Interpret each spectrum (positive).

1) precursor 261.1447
69.0704, 122 = C5H9+ / 86.0972, 101 = C5H12N+ / 98.0603, 120 = C5H8NO+
101.0421, 182 / 110.0601, 179 = C6H8NO+ / 125.0710, 320 = C6H9N2O+
128.0709, 289 = C6H10NO2+ / 140.0704, 128 = C7H10NO2+ / 152.0705, 114 = C8H10NO2+
169.0971, 275 = C8H13N2O2+ / 170.0808, 130 = C8H12NO3+ / 172.0427, 999
211.1073, 85 = C10H15N2O3+ / 219.1343, 129 = C9H19N2O4+
What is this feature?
Tentative composition C11H21N2O5+. Eluted at 1.1 min.

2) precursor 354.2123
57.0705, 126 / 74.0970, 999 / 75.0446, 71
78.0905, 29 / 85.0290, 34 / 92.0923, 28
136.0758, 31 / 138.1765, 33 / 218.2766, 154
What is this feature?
Candidate ion formulas, none certain: C15H32NO8+ (56% of fragment height). Assuming C15H32NO8+: fragment formulas: 75.0446 C3H7O2+, 57.0705 C4H9+. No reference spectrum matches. Eluted at 1.2 min.

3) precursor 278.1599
55.0550, 148 = C4H7+ / 72.0452, 251 = C3H6NO+ / 83.0500, 580 = C5H7O+
85.0289, 426 = C4H5O2+ / 110.0603, 266 = C6H8NO+ / 111.0445, 913 = C6H7O2+
118.0864, 579 = C5H12NO2+ / 128.0708, 323 = C6H10NO2+ / 129.0546, 999 = C6H9O3+
146.0817, 254 = C6H12NO3+ / 163.0871, 333 / 246.1331, 261
253.1861, 143 / 260.1309, 151
What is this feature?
Tentative composition C12H24NO6+. Eluted at 1.3 min.

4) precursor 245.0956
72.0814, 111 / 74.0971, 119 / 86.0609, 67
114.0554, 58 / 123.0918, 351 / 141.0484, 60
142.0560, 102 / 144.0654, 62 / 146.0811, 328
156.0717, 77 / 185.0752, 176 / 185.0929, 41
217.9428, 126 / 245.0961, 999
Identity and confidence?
Losses from the precursor: C2H4O2 to 185.0752. Low-mass fragments fit 123.0918 C7H11N2+, 114.0554 C5H8NO2+, 72.0814 C4H10N+. No confident formula. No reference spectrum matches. Eluted at 1.1 min.

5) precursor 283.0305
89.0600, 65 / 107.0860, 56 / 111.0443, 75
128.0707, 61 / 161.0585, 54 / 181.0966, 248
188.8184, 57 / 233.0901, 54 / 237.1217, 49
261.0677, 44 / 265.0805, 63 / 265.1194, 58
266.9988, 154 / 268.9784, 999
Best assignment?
Likely inorganic or metal-containing ion. This scan alone may not settle the call. Eluted at 1.2 min.

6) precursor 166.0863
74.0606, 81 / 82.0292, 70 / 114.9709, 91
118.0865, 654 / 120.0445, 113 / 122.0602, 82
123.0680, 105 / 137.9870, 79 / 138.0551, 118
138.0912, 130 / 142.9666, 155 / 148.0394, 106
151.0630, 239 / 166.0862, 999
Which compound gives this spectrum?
Composition C9H12NO2+; not identified further. Eluted at 1.3 min.

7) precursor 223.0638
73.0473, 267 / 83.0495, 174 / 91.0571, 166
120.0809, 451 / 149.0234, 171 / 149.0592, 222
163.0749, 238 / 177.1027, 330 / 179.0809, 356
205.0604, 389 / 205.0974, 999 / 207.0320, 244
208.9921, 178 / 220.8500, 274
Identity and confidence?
Low-mass fragments fit 120.0809 C8H10N+, 83.0495 C5H7O+. Often a marker: 120.0809 (phenylalanine immonium); isomers are possible. No confident formula. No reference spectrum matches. Eluted at 1.1 min.

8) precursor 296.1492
70.0657, 58 = C4H8N+ / 74.0970, 130 = C4H12N+ / 84.0809, 63 = C5H10N+
88.0397, 296 = C3H6NO2+ / 94.0658, 63 = C6H8N+ / 111.0447, 53 = C6H7O2+
149.0601, 58 = C9H9O2+ / 151.0746, 65 / 164.0710, 52 = C9H10NO2+
178.0860, 112 = C10H12NO2+ / 236.1299, 83 / 238.1069, 163
278.1753, 112 / 296.1486, 999 = C15H22NO5+ precursor
What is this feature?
Likely formula C15H21NO5 ([M+H]+, ion C15H22NO5+). Eluted at 1.1 min.

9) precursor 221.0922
57.0706, 47 = C4H9+ / 73.0474, 136 / 91.0579, 184
130.0652, 233 = C9H8N+ / 132.0447, 142 = C8H6NO+ / 157.0762, 141 = C10H9N2+
158.0600, 446 = C10H8NO+ / 161.0962, 84 / 165.0546, 54 = C9H9O3+
175.0867, 999 = C10H11N2O+ / 177.1018, 51 = C10H13N2O+ / 179.1065, 84
203.0817, 102 = C11H11N2O2+ / 221.0919, 313 = C11H13N2O3+ precursor
Best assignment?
Likely formula C11H12N2O3 ([M+H]+, ion C11H13N2O3+). Eluted at 1.3 min.
Structure candidates for C11H12N2O3 [M+H]+, most likely first: 0.47 Oxindolylalanine, NC(CC1C(=O)Nc2ccccc21)C(=O)O | 0.04 O=C(O)C1CC2c3ccccc3NOC2N1 | 0.49 other

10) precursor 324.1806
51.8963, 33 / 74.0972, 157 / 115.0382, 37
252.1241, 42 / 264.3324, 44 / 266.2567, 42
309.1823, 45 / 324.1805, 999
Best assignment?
Tentative composition C17H26NO5+. This scan alone may not settle the call. Eluted at 1.2 min.

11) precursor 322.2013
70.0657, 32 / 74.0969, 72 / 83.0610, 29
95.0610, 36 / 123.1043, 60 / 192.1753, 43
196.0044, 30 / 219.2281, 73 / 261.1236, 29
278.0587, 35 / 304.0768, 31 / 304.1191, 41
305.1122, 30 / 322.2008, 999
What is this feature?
Tentative composition C18H28NO4+. Eluted at 1.3 min.

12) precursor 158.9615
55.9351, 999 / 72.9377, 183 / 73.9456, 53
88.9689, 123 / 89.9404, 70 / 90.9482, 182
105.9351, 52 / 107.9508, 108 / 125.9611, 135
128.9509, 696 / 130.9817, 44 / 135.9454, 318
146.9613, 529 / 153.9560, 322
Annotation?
Likely inorganic or metal-containing ion. Eluted at 1.1 min.

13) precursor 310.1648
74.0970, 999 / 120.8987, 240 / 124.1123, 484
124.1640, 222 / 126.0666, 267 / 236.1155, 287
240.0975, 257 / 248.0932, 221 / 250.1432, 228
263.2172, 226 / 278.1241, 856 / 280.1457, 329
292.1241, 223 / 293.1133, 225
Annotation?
Tentative composition C16H24NO5+. Another ion of the same compound would help confirm this. Eluted at 1.3 min.

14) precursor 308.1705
70.0658, 806 = C4H8N+ / 74.0969, 744 = C4H12N+ / 83.0496, 740 = C5H7O+
85.0288, 541 = C4H5O2+ / 88.0766, 406 = C4H10NO+ / 97.0285, 384 = C5H5O2+
108.0807, 488 = C7H10N+ / 111.0444, 999 = C6H7O2+ / 128.0701, 439 = C6H10NO2+
129.0547, 718 = C6H9O3+ / 135.0441, 476 = C8H7O2+ / 138.0553, 455 = C7H8NO2+
195.0653, 413 = C10H11O4+ / 276.1444, 451 = C12H22NO6+
What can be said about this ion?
Tentative composition C13H26NO7+. Eluted at 1.0 min.
Structure candidates for C13H25NO7 [M+H]+, most likely first: 0.21 CNC(C(=O)OC)C(C)OC1OC(C)C(O)C(O)C1OC | 0.79 other

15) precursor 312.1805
70.0656, 48 = C4H8N+ / 74.0971, 273 = C4H12N+ / 84.0814, 62 = C5H10N+
99.0438, 48 = C5H7O2+ / 136.0743, 45 / 213.2252, 51
223.1048, 50 / 264.1973, 44 / 266.1744, 88
294.1001, 45 / 303.3215, 57 / 312.1802, 999 = C16H26NO5+ precursor
Best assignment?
Tentative composition C16H26NO5+. Eluted at 1.1 min.

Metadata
Source given for the study: environmental samples
MS platform: Q Exactive HF
Preparation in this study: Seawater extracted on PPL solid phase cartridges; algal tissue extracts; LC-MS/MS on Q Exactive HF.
Extract: PPL solid phase extraction
Material: seawater dissolved organic matter
Water position: Benthos
Setting: kelp forest site 1
Data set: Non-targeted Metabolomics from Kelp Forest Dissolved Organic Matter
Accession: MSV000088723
